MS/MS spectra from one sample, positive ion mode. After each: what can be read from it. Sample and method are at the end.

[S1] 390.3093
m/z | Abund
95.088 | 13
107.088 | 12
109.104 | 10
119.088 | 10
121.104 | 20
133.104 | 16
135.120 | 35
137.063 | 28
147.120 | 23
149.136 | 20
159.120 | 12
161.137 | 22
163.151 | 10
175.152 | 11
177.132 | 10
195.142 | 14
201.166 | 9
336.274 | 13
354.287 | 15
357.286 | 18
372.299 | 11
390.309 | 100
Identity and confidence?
Mass differences fit H2O to 372.299, 2 H2O to 354.287. RT = 6.6 min

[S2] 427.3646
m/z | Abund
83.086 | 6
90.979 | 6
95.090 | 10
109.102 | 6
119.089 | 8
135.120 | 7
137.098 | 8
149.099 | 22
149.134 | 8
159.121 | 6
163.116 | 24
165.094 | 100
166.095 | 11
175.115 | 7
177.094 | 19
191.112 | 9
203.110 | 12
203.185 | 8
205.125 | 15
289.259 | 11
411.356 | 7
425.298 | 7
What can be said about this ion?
Small ions: 109.102 C8H13+, 83.086 C6H11+. RT = 8.2 min

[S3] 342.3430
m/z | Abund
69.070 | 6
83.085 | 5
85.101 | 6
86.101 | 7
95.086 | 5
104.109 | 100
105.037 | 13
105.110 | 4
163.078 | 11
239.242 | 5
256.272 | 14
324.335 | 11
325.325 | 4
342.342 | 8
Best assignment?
Small ions: 85.101 C6H13+, 69.070 C5H9+. RT = 8.1 min

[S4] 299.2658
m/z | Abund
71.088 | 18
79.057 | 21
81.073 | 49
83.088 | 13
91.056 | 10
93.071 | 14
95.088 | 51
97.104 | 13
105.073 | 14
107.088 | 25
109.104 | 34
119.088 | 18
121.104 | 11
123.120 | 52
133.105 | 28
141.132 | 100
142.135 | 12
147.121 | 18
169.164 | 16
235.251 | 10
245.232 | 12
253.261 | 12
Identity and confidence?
Mass differences fit CH2O2 to 253.261, CH2O2 + H2O to 235.251. RT = 7.3 min

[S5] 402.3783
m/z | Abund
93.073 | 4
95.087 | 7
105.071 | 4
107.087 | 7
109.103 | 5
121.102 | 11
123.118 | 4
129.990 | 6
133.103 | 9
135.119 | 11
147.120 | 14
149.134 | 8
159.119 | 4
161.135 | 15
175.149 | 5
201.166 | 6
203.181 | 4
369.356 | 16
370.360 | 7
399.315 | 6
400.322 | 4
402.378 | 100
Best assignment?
Small ions: 149.134 C11H17+, 123.118 C9H15+, 121.102 C9H13+. RT = 10.3 min

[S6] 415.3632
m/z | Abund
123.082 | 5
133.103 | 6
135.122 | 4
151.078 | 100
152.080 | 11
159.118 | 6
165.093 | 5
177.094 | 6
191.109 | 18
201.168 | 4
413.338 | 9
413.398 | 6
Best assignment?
Small ions: 159.118 C12H15+, 123.082 C8H11O+. RT = 8.6 min

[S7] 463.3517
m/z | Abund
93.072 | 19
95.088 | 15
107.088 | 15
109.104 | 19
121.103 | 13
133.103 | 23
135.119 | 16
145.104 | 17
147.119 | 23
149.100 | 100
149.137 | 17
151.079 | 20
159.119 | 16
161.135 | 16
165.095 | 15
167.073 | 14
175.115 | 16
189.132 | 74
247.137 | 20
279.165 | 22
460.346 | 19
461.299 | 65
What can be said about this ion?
No annotation. RT = 6.5 min

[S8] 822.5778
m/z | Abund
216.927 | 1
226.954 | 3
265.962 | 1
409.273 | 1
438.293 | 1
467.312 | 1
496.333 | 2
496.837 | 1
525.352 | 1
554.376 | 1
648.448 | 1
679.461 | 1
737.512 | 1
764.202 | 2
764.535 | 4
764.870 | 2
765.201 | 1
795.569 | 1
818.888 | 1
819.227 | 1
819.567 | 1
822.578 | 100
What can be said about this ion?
Mass differences fit HCN to 795.569. RT = 11.0 min

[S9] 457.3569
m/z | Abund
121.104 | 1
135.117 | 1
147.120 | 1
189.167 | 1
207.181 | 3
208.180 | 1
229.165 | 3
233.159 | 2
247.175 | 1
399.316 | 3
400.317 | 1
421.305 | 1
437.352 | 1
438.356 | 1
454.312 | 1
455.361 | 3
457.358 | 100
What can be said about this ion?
Mass differences fit HF to 437.352. Small ions: 135.117 C10H15+. RT = 7.5 min

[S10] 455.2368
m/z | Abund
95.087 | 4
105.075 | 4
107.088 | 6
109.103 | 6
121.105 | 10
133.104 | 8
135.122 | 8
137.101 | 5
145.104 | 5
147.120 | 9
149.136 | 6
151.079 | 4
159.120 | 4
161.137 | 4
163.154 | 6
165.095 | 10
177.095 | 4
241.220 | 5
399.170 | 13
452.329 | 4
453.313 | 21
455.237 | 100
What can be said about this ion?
No annotation. RT = 6.8 min

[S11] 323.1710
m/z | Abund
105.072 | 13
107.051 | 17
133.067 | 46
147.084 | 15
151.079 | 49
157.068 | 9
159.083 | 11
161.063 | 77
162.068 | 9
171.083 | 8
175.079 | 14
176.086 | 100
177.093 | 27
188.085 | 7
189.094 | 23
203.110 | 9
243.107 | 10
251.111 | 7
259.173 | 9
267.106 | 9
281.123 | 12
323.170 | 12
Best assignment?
Mass differences fit C3H6 to 281.123. RT = 5.8 min

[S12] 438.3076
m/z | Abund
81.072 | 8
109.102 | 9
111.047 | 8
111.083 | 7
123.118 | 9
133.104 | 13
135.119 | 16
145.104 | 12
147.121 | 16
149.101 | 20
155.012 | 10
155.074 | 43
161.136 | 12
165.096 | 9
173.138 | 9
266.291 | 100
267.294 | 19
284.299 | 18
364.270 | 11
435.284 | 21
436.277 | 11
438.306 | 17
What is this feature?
Small ions: 109.102 C8H13+. RT = 6.6 min

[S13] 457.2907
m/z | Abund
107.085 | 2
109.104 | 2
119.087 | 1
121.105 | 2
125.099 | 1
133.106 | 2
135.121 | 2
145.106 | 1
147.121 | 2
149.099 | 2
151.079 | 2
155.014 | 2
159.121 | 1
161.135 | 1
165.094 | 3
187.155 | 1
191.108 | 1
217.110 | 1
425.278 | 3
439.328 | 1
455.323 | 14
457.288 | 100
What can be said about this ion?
Small ions: 119.087 C9H11+. RT = 6.6 min

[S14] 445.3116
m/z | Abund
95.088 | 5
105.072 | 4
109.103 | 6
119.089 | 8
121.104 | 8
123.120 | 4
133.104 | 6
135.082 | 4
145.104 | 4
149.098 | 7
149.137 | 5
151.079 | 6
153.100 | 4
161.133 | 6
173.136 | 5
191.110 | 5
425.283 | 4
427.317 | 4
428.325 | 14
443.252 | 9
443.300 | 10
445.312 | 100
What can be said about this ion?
Small ions: 161.133 C12H17+. RT = 5.9 min

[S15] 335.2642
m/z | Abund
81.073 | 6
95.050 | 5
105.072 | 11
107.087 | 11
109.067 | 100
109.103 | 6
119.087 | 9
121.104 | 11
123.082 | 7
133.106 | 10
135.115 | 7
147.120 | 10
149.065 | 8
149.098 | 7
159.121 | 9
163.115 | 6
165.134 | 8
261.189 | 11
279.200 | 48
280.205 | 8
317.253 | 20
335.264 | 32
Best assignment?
Mass differences fit H2O to 317.253, C4H8 to 279.200. Small ions: 123.082 C8H11O+, 107.087 C8H11+, 95.050 C6H7O+. RT = 7.9 min

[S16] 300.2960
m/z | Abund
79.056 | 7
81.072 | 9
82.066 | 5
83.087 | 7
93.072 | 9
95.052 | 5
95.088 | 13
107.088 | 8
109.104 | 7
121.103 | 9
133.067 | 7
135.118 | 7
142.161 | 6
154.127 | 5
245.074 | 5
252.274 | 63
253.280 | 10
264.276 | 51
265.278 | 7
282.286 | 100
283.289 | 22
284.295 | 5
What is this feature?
Mass differences fit H2O to 282.286. RT = 6.1 min

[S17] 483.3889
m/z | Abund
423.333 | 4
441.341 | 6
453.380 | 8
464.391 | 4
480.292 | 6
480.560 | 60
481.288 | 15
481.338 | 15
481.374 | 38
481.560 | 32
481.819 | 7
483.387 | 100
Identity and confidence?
Mass differences fit CH2O to 453.380, C3H6 to 441.341. RT = 8.1 min

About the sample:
Sample origin: Homo sapiens
Mass spectrometer: impact
Material: feces
Clinical group: healthy
Method: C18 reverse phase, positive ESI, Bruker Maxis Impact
Extract: methanol-water (1:1)
Title: SEED Grants - - Fecal
MassIVE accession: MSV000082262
